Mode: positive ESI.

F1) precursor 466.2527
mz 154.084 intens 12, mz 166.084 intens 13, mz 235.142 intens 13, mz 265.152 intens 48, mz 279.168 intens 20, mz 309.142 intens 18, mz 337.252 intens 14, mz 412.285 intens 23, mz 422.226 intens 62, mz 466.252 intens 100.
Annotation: C21H37N3NaO7+; most likely C21H37N3O7 as [M+Na]+. No structure assigned. Estimated probability 0.80. tR 6.0 min.

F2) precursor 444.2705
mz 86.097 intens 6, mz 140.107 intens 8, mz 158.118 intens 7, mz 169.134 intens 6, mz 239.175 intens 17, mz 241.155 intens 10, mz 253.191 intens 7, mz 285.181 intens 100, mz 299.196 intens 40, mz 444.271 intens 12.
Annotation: C21H38N3O7+; most likely C21H37N3O7 as [M+H]+. No structure assigned. Class: Carboxylic acids and derivatives. Estimated probability 0.87. tR 6.0 min.

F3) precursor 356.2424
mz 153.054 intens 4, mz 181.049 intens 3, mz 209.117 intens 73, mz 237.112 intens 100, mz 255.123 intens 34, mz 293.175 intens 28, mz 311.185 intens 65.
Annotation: Mass differences fit C2H7N to 311.185. C19H34NO5+; most likely C19H30O5 as [M+NH4]+. No structure assigned. Estimated probability 0.87. tR 6.1 min.

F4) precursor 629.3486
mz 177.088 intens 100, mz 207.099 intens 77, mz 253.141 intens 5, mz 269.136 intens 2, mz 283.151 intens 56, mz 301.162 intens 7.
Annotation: Formula candidates: C30H54NaO12+ (100% of fragment height). tR 6.1 min.

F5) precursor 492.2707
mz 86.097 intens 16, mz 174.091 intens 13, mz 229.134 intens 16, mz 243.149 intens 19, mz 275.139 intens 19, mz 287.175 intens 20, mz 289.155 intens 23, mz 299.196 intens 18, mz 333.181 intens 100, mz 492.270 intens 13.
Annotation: Tentative composition C21H44NNaO8P+. Another ion of the same compound would help confirm this. Estimated probability 0.52. tR 6.1 min.

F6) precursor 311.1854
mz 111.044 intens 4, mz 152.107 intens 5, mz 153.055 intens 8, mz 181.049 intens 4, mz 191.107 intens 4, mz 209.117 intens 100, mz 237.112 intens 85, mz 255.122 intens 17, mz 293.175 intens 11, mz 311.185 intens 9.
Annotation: Mass differences fit H2O to 293.175, C4H8 to 255.122. Tentative composition C17H27O5+. Estimated probability 0.83. tR 6.2 min.

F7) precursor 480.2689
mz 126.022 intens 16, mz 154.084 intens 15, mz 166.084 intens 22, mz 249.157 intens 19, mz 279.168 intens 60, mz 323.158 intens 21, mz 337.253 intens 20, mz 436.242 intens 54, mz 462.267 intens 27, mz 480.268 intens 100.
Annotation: C22H39N3NaO7+; most likely C22H39N3O7 as [M+Na]+. No structure assigned. Another ion of the same compound would help confirm this. Estimated probability 0.71. tR 6.2 min.

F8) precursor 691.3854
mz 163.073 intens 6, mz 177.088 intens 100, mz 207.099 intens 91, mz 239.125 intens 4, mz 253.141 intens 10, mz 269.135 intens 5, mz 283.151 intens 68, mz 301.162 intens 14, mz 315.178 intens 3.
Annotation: Formula candidates: C32H60NaO14+ (100% of fragment height). tR 6.2 min.

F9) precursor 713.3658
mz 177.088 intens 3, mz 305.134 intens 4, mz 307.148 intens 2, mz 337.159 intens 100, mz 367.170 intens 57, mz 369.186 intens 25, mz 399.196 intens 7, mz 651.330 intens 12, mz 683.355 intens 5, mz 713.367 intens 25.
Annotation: Formula candidates: C41H54NaO9+ (96% of fragment height). tR 6.2 min.

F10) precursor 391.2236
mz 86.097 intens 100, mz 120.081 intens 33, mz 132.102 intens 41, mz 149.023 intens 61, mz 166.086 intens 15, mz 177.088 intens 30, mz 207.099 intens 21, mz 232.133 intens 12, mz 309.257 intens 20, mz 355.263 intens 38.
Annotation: By mass alone: 132.102 C6H14NO2+, 120.081 C8H10N+, 86.097 C5H12N+. tR 6.2 min.

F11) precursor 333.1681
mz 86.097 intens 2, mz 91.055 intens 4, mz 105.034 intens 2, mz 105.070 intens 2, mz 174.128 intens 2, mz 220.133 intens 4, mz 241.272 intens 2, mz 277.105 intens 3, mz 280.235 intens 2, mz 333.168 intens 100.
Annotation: Mass differences fit C4H8 to 277.105. By mass alone: 174.128 C12H16N+, 105.070 C8H9+, 91.055 C7H7+, 86.097 C5H12N+. tR 6.2 min.

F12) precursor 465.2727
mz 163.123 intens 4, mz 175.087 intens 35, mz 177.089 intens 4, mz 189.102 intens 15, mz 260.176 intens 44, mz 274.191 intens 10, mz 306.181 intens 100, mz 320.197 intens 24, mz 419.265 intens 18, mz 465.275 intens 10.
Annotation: Formula candidates: C23H37N4O6+ (97% of fragment height). tR 6.2 min.

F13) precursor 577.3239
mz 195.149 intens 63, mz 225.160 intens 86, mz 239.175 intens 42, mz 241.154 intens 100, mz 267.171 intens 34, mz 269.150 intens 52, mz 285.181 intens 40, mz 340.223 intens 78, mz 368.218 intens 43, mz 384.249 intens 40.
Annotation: Formula candidates: C29H45N4O8+ (100% of fragment height). tR 6.2 min.

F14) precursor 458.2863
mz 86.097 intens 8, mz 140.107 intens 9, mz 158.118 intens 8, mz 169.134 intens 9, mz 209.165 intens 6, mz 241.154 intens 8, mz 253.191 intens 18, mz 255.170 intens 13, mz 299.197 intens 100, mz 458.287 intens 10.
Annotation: C22H40N3O7+; most likely C22H39N3O7 as [M+H]+. No structure assigned. Class: Carboxylic acids and derivatives. Estimated probability 0.80. tR 6.2 min.

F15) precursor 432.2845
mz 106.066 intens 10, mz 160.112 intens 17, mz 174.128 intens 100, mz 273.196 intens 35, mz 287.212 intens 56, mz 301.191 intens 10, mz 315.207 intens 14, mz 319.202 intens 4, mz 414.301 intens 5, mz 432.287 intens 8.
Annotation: By mass alone: 174.128 C12H16N+, 160.112 C11H14N+, 106.066 C7H8N+. Formula candidates: C20H44NNaO5P+ (90% of fragment height). tR 6.2 min.

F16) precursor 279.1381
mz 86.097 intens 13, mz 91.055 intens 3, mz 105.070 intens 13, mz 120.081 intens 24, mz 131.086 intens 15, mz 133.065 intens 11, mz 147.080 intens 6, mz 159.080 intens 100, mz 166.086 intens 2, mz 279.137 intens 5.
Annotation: By mass alone: 131.086 C10H11+, 120.081 C8H10N+, 105.070 C8H9+, 86.097 C5H12N+. tR 6.2 min.

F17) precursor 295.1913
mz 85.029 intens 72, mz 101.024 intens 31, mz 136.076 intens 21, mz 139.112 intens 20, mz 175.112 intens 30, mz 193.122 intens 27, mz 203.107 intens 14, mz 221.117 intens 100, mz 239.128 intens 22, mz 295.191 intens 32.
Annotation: Mass differences fit C4H8 to 239.128. By mass alone: 139.112 C9H15O+, 101.024 C4H5O3+, 85.029 C4H5O2+. tR 6.2 min.

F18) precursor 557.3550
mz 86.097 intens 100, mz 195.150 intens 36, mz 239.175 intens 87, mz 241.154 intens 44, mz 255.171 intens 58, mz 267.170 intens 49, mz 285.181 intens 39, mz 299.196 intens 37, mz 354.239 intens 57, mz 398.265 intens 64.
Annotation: By mass alone: 86.097 C5H12N+. Formula candidates: C27H49N4O8+ (100% of fragment height). tR 6.2 min.

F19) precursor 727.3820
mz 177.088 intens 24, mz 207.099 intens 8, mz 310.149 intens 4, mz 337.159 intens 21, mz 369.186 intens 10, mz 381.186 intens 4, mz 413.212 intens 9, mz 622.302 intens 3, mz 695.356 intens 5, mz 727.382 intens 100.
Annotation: Mass differences fit CH4O to 695.356. Tentative composition C27H52N12NaO10+. Estimated probability 0.52. tR 6.3 min.
Candidates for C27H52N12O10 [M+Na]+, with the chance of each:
  46% COCN(COC)c1nc(N(COC)COC)nc(N(COC)CN(COC)c2nc(N(COC)COC)nc(N(COC)COC)n2)n1
  54% not listed

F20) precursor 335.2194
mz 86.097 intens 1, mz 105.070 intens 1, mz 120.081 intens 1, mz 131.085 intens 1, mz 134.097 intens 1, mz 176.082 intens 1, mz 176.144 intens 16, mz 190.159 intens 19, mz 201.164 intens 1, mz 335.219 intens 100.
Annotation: By mass alone: 134.097 C9H12N+. tR 6.3 min.

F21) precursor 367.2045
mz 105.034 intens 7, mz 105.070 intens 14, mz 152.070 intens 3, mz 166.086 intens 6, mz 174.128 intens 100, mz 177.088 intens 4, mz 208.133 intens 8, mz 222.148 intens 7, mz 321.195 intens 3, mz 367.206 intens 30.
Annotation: By mass alone: 174.128 C12H16N+, 105.070 C8H9+. Formula candidates: C19H31N2O3S+ (77% of fragment height). If right, neutral C19H30N2O3S, [M+H]+. tR 6.3 min.

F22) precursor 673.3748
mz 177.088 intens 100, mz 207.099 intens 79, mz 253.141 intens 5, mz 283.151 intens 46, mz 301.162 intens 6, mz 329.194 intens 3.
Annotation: Formula candidates: C32H58NaO13+ (100% of fragment height). tR 6.3 min.

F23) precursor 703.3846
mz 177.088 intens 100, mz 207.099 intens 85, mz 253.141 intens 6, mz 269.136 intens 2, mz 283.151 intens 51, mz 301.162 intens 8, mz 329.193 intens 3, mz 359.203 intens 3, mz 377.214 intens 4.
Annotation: Formula candidates: C40H56NaO9+ (100% of fragment height). tR 6.3 min.

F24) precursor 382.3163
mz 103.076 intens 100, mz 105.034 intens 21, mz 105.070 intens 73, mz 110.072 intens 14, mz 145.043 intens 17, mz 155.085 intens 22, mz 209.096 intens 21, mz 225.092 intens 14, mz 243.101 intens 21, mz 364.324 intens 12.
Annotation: By mass alone: 155.085 C12H11+, 105.070 C8H9+, 103.076 C5H11O2+. tR 6.4 min.

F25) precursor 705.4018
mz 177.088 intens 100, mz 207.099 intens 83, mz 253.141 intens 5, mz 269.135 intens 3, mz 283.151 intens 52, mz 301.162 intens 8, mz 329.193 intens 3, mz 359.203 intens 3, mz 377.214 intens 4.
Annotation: Formula candidates: C33H62NaO14+ (100% of fragment height). tR 6.4 min.

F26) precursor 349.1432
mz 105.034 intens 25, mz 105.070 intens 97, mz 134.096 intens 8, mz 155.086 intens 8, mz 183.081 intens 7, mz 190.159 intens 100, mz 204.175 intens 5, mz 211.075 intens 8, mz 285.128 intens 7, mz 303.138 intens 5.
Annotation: Composition C22H21O4+; not identified further. Estimated probability 0.99. tR 6.4 min.

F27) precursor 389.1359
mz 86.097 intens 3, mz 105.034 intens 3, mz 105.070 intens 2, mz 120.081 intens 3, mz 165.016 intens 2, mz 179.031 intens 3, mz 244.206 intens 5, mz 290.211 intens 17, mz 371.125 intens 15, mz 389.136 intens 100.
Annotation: Mass differences fit H2O to 371.125. By mass alone: 120.081 C8H10N+, 105.070 C8H9+, 86.097 C5H12N+. tR 6.4 min.

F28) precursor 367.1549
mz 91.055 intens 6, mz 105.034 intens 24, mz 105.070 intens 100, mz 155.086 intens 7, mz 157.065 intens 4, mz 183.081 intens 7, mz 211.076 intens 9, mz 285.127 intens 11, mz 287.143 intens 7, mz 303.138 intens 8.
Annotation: Tentative composition C22H23O5+. Estimated probability 0.56. tR 6.4 min.

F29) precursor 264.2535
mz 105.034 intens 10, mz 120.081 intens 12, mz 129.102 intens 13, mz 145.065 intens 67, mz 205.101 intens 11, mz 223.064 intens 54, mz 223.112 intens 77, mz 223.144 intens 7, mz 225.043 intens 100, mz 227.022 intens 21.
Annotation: Likely siloxane background ion. Estimated probability 0.95. tR 6.4 min.

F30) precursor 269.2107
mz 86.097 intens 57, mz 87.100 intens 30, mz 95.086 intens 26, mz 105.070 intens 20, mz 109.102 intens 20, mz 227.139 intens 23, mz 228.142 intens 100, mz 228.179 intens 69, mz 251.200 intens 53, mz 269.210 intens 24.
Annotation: Mass differences fit H2O to 251.200. By mass alone: 109.102 C8H13+, 95.086 C7H11+. tR 6.5 min.

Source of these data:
Mass spectrometer: Q Exactive
Run details: run type: medium control; medium: iron-free medium; extract: PPL SPE, not acidified
Project: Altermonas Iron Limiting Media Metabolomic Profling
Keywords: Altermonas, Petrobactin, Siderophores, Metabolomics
